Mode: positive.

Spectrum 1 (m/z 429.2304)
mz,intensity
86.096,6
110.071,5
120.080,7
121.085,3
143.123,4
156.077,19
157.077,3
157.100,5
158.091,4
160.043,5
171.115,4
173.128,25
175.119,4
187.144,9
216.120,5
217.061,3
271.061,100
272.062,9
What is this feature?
Fragments with one fitting formula: 173.128 C8H17N2O2+, 156.077 C6H10N3O2+, 110.071 C5H8N3+. No confident formula. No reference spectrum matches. It comes off at 3.6 min.

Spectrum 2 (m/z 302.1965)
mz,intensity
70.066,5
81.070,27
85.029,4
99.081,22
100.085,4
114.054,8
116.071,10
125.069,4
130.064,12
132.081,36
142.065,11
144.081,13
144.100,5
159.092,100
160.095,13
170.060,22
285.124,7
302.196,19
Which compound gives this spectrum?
Ion formula probably C15H28NO5+. This scan alone may not settle the call. It comes off at 3.1 min.

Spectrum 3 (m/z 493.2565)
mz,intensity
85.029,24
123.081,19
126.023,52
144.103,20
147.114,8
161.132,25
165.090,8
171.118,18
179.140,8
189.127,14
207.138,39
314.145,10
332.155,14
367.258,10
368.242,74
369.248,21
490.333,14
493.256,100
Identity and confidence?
No confident formula. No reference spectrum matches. It comes off at 3.9 min.

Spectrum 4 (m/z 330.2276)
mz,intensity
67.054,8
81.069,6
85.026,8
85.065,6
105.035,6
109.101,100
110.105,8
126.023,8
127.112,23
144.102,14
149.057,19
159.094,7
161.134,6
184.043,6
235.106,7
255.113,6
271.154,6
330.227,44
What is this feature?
Ion formula probably C17H32NO5+. This scan alone may not settle the call. (p = 0.75). It comes off at 4.0 min.

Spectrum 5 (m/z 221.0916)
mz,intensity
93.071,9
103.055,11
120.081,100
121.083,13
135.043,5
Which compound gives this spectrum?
Fragments with one fitting formula: 120.081 C8H10N+, 103.055 C8H7+. Tentative formulas, best first: C11H13N2O3+ (score 0.20, explains 60%). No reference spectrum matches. It comes off at 1.4 min.

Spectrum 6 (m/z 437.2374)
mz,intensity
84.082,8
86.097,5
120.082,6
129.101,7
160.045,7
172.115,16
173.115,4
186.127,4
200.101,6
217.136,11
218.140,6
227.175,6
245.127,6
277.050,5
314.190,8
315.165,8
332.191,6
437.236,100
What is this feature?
Fragments with one fitting formula: 86.097 C5H12N+. No confident formula. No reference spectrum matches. It comes off at 3.2 min.

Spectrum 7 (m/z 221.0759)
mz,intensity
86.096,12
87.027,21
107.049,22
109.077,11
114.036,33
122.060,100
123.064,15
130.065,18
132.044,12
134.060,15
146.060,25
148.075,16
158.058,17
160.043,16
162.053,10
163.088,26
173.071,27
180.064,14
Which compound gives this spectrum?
Fragments with one fitting formula: 130.065 C9H8N+, 122.060 C7H8NO+, 107.049 C7H7O+. No confident formula. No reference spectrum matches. It comes off at 0.8 min.

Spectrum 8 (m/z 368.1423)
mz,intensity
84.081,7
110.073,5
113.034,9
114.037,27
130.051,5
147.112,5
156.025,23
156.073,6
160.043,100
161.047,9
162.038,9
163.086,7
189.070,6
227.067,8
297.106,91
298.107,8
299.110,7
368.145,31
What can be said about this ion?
Ion formula C14H23N3NaO7+; adduct and structure open. This ion alone may not settle the call. It comes off at 2.5 min.

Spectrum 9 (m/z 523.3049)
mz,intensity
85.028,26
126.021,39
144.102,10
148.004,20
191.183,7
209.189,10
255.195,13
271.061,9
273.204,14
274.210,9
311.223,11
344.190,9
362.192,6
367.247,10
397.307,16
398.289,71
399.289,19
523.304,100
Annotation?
Peaks explained: 398.289 C22H40NO5+, 397.307 C22H41N2O4+, 367.247 C21H35O5+, 255.195 C15H27O3+, 126.021 C2H8NO3S+, 85.028 C4H5O2+. Likely formula C24H46N2O8S ([M+H]+, ion C24H47N2O8S+). (p = 0.90). It comes off at 4.5 min.
Ranked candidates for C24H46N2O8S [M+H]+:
C[N+](C)(C)CC(CC(=O)[O-])OC(=O)CCCCCCCCCCCCCC(=O)NCCS(=O)(=O)O (in silico): 22%
other: 78%

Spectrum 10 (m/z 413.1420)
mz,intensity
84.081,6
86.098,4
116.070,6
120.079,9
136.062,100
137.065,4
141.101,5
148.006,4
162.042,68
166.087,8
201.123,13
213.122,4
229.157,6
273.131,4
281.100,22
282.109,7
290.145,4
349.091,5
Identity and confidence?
Neutral losses: C5H8O4 to 281.100. Peaks explained: 281.100 C10H13N6O4+, 201.123 C9H17N2O3+, 166.087 C9H12NO2+, 136.062 C5H6N5+. [M+H]+ of C15H20N6O8, probably N6-Threonylcarbamoyladenosine, CC(O)C(NC(=O)Nc1ncnc2c1ncn2C1OC(CO)C(O)C1O)C(=O)O. Class: Purine nucleosides. (p = 0.79). It comes off at 2.7 min.
Ranked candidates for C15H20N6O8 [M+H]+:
N6-Threonylcarbamoyladenosine, CC(O)C(NC(=O)Nc1ncnc2c1ncn2C1OC(CO)C(O)C1O)C(=O)O: 79%
other: 21%

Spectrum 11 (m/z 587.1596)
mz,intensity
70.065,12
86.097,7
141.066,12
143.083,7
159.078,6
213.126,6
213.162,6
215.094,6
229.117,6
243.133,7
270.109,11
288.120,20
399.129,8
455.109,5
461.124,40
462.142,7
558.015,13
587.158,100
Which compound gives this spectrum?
Fragments with one fitting formula: 141.066 C6H9N2O2+, 86.097 C5H12N+, 70.065 C4H8N+. No confident formula. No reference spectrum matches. It comes off at 2.9 min.

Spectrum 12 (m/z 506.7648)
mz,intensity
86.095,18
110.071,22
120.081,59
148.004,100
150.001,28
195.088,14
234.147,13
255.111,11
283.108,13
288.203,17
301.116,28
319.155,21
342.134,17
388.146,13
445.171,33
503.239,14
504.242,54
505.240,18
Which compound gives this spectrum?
Fragments with one fitting formula: 120.081 C8H10N+, 110.071 C5H8N3+. No confident formula. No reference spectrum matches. It comes off at 3.8 min.

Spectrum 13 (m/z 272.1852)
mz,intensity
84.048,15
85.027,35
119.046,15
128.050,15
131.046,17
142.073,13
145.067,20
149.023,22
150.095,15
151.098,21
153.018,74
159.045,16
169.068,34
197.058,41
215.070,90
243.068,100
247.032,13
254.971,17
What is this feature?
Ion formula probably C14H26NO4+. This scan alone may not settle the call. It comes off at 3.3 min.

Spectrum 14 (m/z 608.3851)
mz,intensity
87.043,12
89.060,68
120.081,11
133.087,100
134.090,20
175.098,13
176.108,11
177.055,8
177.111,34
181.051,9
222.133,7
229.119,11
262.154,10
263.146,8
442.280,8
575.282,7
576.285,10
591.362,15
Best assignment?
[M+NH4]+ of C26H54O14, probably HO-PEG13-OH, OCCOCCOCCOCCOCCOCCOCCOCCOCCOCCOCCOCCOCCO. Class: Organooxygen compounds. This scan alone may not settle the call. (p = 0.89). It comes off at 3.6 min.
Ranked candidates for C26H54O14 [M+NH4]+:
HO-PEG13-OH, OCCOCCOCCOCCOCCOCCOCCOCCOCCOCCOCCOCCOCCO: 89%
other: 11%

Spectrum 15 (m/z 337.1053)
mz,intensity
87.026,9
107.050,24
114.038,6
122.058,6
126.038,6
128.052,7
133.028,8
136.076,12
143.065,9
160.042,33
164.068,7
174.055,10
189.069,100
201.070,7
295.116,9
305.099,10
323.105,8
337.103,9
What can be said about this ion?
Fragments with one fitting formula: 136.076 C8H10NO+. No confident formula. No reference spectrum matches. It comes off at 0.6 min.

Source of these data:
Organism: Acinonyx jubatus
Acquired on: maXis
Treatment: beef-only diet
Method: C18 UHPLC, maXis Q-TOF, positive mode
Extract: 50% methanol
Material: feces
Data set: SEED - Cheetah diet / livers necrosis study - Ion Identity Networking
